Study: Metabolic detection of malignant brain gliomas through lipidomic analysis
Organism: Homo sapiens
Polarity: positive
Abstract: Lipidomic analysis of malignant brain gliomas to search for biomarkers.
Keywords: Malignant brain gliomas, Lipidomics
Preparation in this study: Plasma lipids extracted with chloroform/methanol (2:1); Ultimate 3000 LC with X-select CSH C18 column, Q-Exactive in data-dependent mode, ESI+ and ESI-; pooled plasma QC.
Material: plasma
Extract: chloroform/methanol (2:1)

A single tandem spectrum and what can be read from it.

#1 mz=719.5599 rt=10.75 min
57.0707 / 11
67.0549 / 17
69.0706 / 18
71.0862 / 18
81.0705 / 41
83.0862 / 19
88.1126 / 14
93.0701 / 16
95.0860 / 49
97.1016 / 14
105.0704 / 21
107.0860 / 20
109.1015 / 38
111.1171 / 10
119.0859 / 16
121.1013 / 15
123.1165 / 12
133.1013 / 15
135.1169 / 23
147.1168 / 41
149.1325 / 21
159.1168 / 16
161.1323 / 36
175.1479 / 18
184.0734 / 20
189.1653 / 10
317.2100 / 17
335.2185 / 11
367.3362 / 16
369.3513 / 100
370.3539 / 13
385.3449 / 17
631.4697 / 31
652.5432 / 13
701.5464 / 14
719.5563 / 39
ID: Best ion formula, uncertain: C47H75O5+. A better scan would help confirm this.
Peak assignments: m/z 57.0707 C4H9+; m/z 67.0549 C5H7+; m/z 69.0706 C5H9+; m/z 71.0862 C5H11+; m/z 81.0705 C6H9+; m/z 83.0862 C6H11+; m/z 93.0701 C7H9+; m/z 95.0860 C7H11+; m/z 97.1016 C7H13+; m/z 105.0704 C8H9+; m/z 107.0860 C8H11+; m/z 109.1015 C8H13+; m/z 111.1171 C8H15+; m/z 119.0859 C9H11+; m/z 121.1013 C9H13+; m/z 123.1165 C9H15+; m/z 133.1013 C10H13+; m/z 135.1169 C10H15+; m/z 147.1168 C11H15+; m/z 149.1325 C11H17+; m/z 159.1168 C12H15+; m/z 161.1323 C12H17+; m/z 175.1479 C13H19+; m/z 189.1653 C14H21+; m/z 317.2100 C20H29O3+; m/z 367.3362 C27H43+; m/z 369.3513 C27H45+; m/z 385.3449 C27H45O+; m/z 631.4697 C42H63O4+ loss of C5H12O; m/z 652.5432 C43H72O4+•; m/z 719.5563 C47H75O5+ precursor
